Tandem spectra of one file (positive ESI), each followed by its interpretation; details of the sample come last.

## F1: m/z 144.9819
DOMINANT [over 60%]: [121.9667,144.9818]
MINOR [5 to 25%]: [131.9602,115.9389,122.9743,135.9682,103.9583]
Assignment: Reads as inorganic or metal-containing ion. RT 6.8 min.

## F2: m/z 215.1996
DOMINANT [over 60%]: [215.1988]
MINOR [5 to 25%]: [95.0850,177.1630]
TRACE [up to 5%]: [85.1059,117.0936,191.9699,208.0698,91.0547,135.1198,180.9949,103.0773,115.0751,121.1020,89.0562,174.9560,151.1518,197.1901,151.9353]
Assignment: Neutral losses: H2O to 197.1901. Likely formula C13H26O2 ([M+H]+, ion C13H27O2+). RT 6.7 min.

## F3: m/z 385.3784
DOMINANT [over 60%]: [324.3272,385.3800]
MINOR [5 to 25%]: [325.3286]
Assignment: Likely formula C23H48N2O2 ([M+H]+, ion C23H49N2O2+). RT 6.6 min.
Structure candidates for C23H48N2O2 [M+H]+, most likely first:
  N,N-dimethyl-3-(octadecanoylamino)propan-1-amine oxide, CCCCCCCCCCCCCCCCCC(=O)NCCC[N+](C)(C)[O-] 0.47
  other 0.53

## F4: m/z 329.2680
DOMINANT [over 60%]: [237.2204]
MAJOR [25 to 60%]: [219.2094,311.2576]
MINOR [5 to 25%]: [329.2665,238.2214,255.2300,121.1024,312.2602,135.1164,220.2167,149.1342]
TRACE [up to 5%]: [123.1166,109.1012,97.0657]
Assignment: Neutral losses: H2O to 311.2576. Main product ions: 311.2576 C19H35O3+, 237.2204 C16H29O+, 219.2094 C16H27+. Likely the lipid MG 16:1 (C19H36O4, [M+H]+). RT 6.7 min.

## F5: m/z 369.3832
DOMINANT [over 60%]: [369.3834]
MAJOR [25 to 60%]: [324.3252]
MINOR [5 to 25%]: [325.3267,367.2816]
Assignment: Neutral losses: C2H7N to 324.3252. Likely Stearamidopropyl dimethylamine, CCCCCCCCCCCCCCCCCC(=O)NCCCN(C)C or a close isomer (C23H48N2O, [M+H]+). RT 6.8 min.
Structure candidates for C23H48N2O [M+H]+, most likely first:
  Stearamidopropyl dimethylamine, CCCCCCCCCCCCCCCCCC(=O)NCCCN(C)C 0.71
  N-[3-(dimethylamino)propyl]-16-methylheptadecanamide, CC(C)CCCCCCCCCCCCCCC(=O)NCCCN(C)C 0.06
  other 0.23

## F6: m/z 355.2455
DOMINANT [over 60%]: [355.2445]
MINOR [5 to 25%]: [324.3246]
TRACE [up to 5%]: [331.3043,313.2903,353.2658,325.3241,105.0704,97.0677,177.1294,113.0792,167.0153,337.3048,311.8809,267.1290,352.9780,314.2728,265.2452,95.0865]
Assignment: Low-mass fragments fit 105.0704 C8H9+, 95.0865 C7H11+. No formula scored well. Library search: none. RT 6.7 min.

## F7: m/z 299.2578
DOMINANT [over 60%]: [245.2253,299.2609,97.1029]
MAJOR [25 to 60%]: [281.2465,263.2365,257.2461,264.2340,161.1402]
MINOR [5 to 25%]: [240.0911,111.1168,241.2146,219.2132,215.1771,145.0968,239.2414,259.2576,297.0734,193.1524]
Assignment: Neutral losses: H2O to 281.2465, 2 H2O to 263.2365, C2H2O to 257.2461, 3 H2O to 245.2253. Low-mass fragments fit 161.1402 C6H17N4O+, 111.1168 C8H15+. No formula scored well. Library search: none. RT 6.8 min.

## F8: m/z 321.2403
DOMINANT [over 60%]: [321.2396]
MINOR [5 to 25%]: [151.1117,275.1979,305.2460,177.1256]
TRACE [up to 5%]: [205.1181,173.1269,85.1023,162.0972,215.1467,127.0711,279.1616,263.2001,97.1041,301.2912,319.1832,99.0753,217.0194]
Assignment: Neutral losses: C2H6O to 275.1979. The ion is C18H34NaO3+. This ion alone may not settle the call. RT 6.8 min.

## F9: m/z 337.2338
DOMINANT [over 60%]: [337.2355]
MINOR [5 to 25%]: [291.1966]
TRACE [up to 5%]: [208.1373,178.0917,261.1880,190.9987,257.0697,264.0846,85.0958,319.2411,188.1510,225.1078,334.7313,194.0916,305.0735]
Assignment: The ion is C20H33O4+. A better scan would help confirm this. RT 6.5 min.

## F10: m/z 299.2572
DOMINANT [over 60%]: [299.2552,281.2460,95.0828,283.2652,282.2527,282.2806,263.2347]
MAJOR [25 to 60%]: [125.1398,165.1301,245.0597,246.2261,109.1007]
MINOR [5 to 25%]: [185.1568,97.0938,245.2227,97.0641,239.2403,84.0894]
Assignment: Neutral losses: H2O to 281.2460, 2 H2O to 263.2347. The ion is C18H35O3+. RT 6.8 min.

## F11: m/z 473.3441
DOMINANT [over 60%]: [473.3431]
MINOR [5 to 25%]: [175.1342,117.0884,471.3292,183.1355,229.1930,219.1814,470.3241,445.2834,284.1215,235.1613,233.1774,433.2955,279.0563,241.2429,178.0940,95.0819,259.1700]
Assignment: Best ion formula, uncertain: C24H50NaO7+. This ion alone may not settle the call. RT 6.7 min.

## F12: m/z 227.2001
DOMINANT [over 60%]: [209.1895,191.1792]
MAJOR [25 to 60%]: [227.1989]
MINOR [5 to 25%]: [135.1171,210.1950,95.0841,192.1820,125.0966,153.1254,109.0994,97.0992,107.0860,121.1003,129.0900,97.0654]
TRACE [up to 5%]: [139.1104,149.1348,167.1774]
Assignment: Neutral losses: H2O to 209.1895, 2 H2O to 191.1792. [M+H]+ of C14H26O2; a weak lead is delta-Tetradecalactone, CCCCCCCCCC1CCCC(=O)O1 or something close to it. Class: Lactones. RT 6.6 min.
Structure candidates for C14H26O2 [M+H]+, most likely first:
  delta-Tetradecalactone, CCCCCCCCCC1CCCC(=O)O1 0.36
  gamma-Tetradecalactone, CCCCCCCCCCC1CCC(=O)O1 0.07
  8-heptyloxocan-2-one, CCCCCCCC1CCCCCC(=O)O1 0.04
  other 0.53

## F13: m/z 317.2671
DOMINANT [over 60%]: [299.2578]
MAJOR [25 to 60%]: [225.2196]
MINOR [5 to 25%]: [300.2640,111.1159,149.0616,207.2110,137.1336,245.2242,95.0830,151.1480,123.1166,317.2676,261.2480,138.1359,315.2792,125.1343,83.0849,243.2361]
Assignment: Neutral losses: H2O to 299.2578. Likely the lipid MG 15:0 (C18H36O4, [M+H]+). RT 6.8 min.

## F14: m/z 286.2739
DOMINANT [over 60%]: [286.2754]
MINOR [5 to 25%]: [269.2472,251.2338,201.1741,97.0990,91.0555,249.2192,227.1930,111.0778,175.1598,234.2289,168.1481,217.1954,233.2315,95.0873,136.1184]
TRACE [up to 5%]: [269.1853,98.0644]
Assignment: Neutral losses: NH3 to 269.2472. The ion is C17H36NO2+. RT 6.4 min.

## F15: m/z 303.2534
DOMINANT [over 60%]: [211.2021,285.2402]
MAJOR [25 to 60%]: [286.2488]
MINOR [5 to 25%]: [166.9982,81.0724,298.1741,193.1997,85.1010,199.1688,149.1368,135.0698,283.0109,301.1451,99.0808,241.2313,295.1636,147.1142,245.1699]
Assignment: The ion is C17H35O4+. Much of the strong signal is not assigned to this ion. RT 6.5 min.

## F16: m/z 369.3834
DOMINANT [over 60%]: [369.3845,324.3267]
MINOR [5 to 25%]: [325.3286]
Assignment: Neutral losses: C2H7N to 324.3267. Likely Stearamidopropyl dimethylamine, CCCCCCCCCCCCCCCCCC(=O)NCCCN(C)C or a close isomer (C23H48N2O, [M+H]+). Class: Fatty Acyls. A better scan would help confirm this. RT 6.8 min.
Structure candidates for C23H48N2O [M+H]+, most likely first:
  Stearamidopropyl dimethylamine, CCCCCCCCCCCCCCCCCC(=O)NCCCN(C)C 0.76
  other 0.24

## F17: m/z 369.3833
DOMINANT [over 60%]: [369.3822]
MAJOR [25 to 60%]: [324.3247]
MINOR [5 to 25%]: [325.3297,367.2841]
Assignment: Neutral losses: C2H7N to 324.3247. Likely Stearamidopropyl dimethylamine, CCCCCCCCCCCCCCCCCC(=O)NCCCN(C)C or a close isomer (C23H48N2O, [M+H]+). Class: Fatty Acyls. A better scan would help confirm this. RT 6.8 min.
Structure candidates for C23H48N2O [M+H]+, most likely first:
  Stearamidopropyl dimethylamine, CCCCCCCCCCCCCCCCCC(=O)NCCCN(C)C 0.76
  other 0.24

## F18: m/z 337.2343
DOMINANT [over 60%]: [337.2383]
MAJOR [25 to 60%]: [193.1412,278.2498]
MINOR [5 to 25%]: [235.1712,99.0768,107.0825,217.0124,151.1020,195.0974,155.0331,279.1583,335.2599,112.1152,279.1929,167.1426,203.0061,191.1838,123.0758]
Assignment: Best ion formula, uncertain: C20H33O4+. A better scan would help confirm this. RT 6.5 min.

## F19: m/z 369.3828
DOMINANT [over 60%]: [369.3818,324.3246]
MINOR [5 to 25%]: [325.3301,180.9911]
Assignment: Neutral losses: C2H7N to 324.3246. Likely Stearamidopropyl dimethylamine, CCCCCCCCCCCCCCCCCC(=O)NCCCN(C)C or a close isomer (C23H48N2O, [M+H]+). Class: Fatty Acyls. A better scan would help confirm this. RT 6.8 min.
Structure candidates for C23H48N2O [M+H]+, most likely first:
  Stearamidopropyl dimethylamine, CCCCCCCCCCCCCCCCCC(=O)NCCCN(C)C 0.76
  other 0.24

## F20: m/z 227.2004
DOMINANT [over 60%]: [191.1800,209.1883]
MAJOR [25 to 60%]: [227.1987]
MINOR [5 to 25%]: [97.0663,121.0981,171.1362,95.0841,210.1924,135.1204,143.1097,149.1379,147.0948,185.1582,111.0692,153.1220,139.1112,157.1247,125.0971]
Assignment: Neutral losses: 2 H2O to 191.1800. Likely formula C14H26O2 ([M+H]+, ion C14H27O2+). A better scan would help confirm this. RT 6.5 min.
Structure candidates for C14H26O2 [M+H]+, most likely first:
  delta-Tetradecalactone, CCCCCCCCCC1CCCC(=O)O1 0.17
  other 0.83

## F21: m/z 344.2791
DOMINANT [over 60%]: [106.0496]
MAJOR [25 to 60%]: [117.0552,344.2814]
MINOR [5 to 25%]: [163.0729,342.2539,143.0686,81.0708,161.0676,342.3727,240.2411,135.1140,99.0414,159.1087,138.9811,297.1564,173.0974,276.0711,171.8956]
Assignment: Best ion formula, uncertain: C19H38NO4+. RT 6.5 min.

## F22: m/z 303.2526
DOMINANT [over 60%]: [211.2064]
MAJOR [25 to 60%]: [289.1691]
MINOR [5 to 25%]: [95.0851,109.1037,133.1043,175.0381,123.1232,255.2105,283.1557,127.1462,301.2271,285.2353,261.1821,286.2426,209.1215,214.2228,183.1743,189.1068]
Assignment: A weak lead: MG 14:0, C17H34O4, [M+H]+. Much of the strong signal is not assigned to this ion. RT 6.6 min.

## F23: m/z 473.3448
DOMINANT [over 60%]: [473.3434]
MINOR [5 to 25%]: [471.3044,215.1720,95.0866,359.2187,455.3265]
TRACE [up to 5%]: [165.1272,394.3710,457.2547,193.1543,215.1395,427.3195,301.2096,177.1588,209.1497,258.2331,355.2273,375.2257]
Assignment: Best ion formula, uncertain: C26H49O7+. A better scan would help confirm this. RT 6.5 min.

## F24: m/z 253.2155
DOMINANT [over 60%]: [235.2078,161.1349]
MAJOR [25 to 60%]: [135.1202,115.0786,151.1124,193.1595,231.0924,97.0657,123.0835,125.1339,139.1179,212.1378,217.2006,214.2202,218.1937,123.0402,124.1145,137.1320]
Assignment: Fragment formulas: 193.1595 C13H21O+, 151.1124 C10H15O+. The ion is C16H29O2+. Much of the strong signal is not assigned to this ion. RT 6.9 min.

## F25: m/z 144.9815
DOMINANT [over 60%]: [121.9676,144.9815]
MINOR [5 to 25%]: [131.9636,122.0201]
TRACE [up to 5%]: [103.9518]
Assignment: Reads as inorganic or metal-containing ion. RT 6.5 min.

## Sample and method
Sample origin: Homo sapiens
Mass spectrometer: maXis
Preparation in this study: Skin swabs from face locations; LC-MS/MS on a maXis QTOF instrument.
Run details: treatment: no cleanser (washout, water only); material: facial skin swab; time: end of washout, week 4
Dataset: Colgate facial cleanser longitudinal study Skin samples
